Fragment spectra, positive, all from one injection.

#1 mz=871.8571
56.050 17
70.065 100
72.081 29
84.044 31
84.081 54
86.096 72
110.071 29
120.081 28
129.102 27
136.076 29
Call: By mass alone: 136.076 C8H10NO+, 110.071 C5H8N3+, 86.096 C5H12N+, 84.081 C5H10N+, 84.044 C4H6NO+, 72.081 C4H10N+, 70.065 C4H8N+, 56.050 C3H6N+. Often a marker: 136.076 (tyrosine immonium), 110.071 (histidine immonium), 86.096 (leucine or isoleucine immonium); isomers are possible. It comes off at 5.0 min.

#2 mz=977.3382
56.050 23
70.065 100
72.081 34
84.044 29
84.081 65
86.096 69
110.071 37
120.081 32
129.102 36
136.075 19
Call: By mass alone: 136.075 C8H10NO+, 110.071 C5H8N3+, 86.096 C5H12N+, 84.081 C5H10N+, 84.044 C4H6NO+, 72.081 C4H10N+, 70.065 C4H8N+, 56.050 C3H6N+. Often a marker: 136.075 (tyrosine immonium), 110.071 (histidine immonium), 86.096 (leucine or isoleucine immonium); isomers are possible. It comes off at 5.1 min.

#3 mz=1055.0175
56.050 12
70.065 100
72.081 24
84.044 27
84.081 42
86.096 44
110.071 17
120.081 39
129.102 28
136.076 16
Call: By mass alone: 136.076 C8H10NO+, 110.071 C5H8N3+, 86.096 C5H12N+, 84.081 C5H10N+, 84.044 C4H6NO+, 72.081 C4H10N+, 70.065 C4H8N+, 56.050 C3H6N+. Often a marker: 136.076 (tyrosine immonium), 110.071 (histidine immonium), 86.096 (leucine or isoleucine immonium); isomers are possible. It comes off at 5.1 min.

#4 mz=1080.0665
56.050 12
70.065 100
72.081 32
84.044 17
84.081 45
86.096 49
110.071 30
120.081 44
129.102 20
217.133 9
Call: By mass alone: 110.071 C5H8N3+, 86.096 C5H12N+, 84.081 C5H10N+, 84.044 C4H6NO+, 72.081 C4H10N+, 70.065 C4H8N+, 56.050 C3H6N+. Often a marker: 110.071 (histidine immonium), 86.096 (leucine or isoleucine immonium), 84.081 (lysine or pipecolate immonium); isomers are possible. It comes off at 5.1 min.

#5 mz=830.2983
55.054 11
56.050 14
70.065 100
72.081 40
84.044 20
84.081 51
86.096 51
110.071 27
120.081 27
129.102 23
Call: By mass alone: 110.071 C5H8N3+, 86.096 C5H12N+, 84.081 C5H10N+, 84.044 C4H6NO+, 72.081 C4H10N+, 70.065 C4H8N+, 56.050 C3H6N+, 55.054 C4H7+. Often a marker: 110.071 (histidine immonium), 86.096 (leucine or isoleucine immonium), 84.081 (lysine or pipecolate immonium); isomers are possible. It comes off at 5.1 min.

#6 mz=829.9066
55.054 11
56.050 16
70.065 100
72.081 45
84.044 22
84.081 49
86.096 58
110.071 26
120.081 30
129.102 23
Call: By mass alone: 110.071 C5H8N3+, 86.096 C5H12N+, 84.081 C5H10N+, 84.044 C4H6NO+, 72.081 C4H10N+, 70.065 C4H8N+, 56.050 C3H6N+, 55.054 C4H7+. Often a marker: 110.071 (histidine immonium), 86.096 (leucine or isoleucine immonium), 84.081 (lysine or pipecolate immonium); isomers are possible. It comes off at 5.1 min.

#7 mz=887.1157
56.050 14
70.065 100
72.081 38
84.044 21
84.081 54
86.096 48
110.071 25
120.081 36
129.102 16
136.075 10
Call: By mass alone: 136.075 C8H10NO+, 110.071 C5H8N3+, 86.096 C5H12N+, 84.081 C5H10N+, 84.044 C4H6NO+, 72.081 C4H10N+, 70.065 C4H8N+, 56.050 C3H6N+. Often a marker: 110.071 (histidine immonium), 86.096 (leucine or isoleucine immonium), 84.081 (lysine or pipecolate immonium); isomers are possible. It comes off at 5.1 min.

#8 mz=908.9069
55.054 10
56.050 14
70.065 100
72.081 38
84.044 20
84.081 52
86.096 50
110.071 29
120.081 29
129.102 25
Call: By mass alone: 110.071 C5H8N3+, 86.096 C5H12N+, 84.081 C5H10N+, 84.044 C4H6NO+, 72.081 C4H10N+, 70.065 C4H8N+, 56.050 C3H6N+, 55.054 C4H7+. Often a marker: 110.071 (histidine immonium), 86.096 (leucine or isoleucine immonium), 84.081 (lysine or pipecolate immonium); isomers are possible. It comes off at 5.1 min.

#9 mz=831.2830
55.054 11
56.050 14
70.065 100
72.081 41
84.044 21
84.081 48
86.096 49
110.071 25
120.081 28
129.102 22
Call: By mass alone: 110.071 C5H8N3+, 86.096 C5H12N+, 84.081 C5H10N+, 84.044 C4H6NO+, 72.081 C4H10N+, 70.065 C4H8N+, 56.050 C3H6N+, 55.054 C4H7+. Often a marker: 110.071 (histidine immonium), 86.096 (leucine or isoleucine immonium), 84.081 (lysine or pipecolate immonium); isomers are possible. It comes off at 5.2 min.

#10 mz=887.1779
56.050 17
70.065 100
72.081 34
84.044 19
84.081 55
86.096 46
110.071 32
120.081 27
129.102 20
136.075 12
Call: By mass alone: 136.075 C8H10NO+, 110.071 C5H8N3+, 86.096 C5H12N+, 84.081 C5H10N+, 84.044 C4H6NO+, 72.081 C4H10N+, 70.065 C4H8N+, 56.050 C3H6N+. Often a marker: 110.071 (histidine immonium), 86.096 (leucine or isoleucine immonium), 84.081 (lysine or pipecolate immonium); isomers are possible. It comes off at 5.2 min.

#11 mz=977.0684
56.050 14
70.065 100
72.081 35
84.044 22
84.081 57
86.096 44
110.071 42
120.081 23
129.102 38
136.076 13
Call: By mass alone: 136.076 C8H10NO+, 110.071 C5H8N3+, 86.096 C5H12N+, 84.081 C5H10N+, 84.044 C4H6NO+, 72.081 C4H10N+, 70.065 C4H8N+, 56.050 C3H6N+. Often a marker: 110.071 (histidine immonium), 86.096 (leucine or isoleucine immonium), 84.081 (lysine or pipecolate immonium); isomers are possible. It comes off at 5.2 min.

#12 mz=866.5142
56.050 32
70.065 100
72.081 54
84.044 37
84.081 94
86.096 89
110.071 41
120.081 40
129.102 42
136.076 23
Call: By mass alone: 136.076 C8H10NO+, 110.071 C5H8N3+, 86.096 C5H12N+, 84.081 C5H10N+, 84.044 C4H6NO+, 72.081 C4H10N+, 70.065 C4H8N+, 56.050 C3H6N+. Often a marker: 136.076 (tyrosine immonium), 110.071 (histidine immonium), 86.096 (leucine or isoleucine immonium); isomers are possible. It comes off at 5.2 min.

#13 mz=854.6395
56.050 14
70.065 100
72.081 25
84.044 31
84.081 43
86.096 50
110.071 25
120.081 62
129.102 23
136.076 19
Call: By mass alone: 136.076 C8H10NO+, 110.071 C5H8N3+, 86.096 C5H12N+, 84.081 C5H10N+, 84.044 C4H6NO+, 72.081 C4H10N+, 70.065 C4H8N+, 56.050 C3H6N+. Often a marker: 136.076 (tyrosine immonium), 110.071 (histidine immonium), 86.096 (leucine or isoleucine immonium); isomers are possible. It comes off at 5.2 min.

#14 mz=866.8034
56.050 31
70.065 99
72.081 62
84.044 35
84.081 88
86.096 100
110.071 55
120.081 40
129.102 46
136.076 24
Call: By mass alone: 136.076 C8H10NO+, 110.071 C5H8N3+, 86.096 C5H12N+, 84.081 C5H10N+, 84.044 C4H6NO+, 72.081 C4H10N+, 70.065 C4H8N+, 56.050 C3H6N+. Often a marker: 136.076 (tyrosine immonium), 110.071 (histidine immonium), 86.096 (leucine or isoleucine immonium); isomers are possible. It comes off at 5.2 min.

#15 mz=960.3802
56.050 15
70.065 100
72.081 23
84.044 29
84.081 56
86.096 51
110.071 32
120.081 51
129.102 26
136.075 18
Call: By mass alone: 136.075 C8H10NO+, 110.071 C5H8N3+, 86.096 C5H12N+, 84.081 C5H10N+, 84.044 C4H6NO+, 72.081 C4H10N+, 70.065 C4H8N+, 56.050 C3H6N+. Often a marker: 136.075 (tyrosine immonium), 110.071 (histidine immonium), 86.096 (leucine or isoleucine immonium); isomers are possible. It comes off at 5.3 min.

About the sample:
Sample origin: Mus musculus
Mass spectrometer: Q Exactive
Preparation in this study: Tissue and feces homogenized in PBS, extracted with cold 70% methanol, diluted 1:1 with internal standard; C18 UPLC (12 min gradient), Q Exactive positive mode data-dependent MS/MS.
Genotype: Baat knockout
Extract: 70% methanol
Material: liver
Title: BAAT knockout mouse metabolome
MassIVE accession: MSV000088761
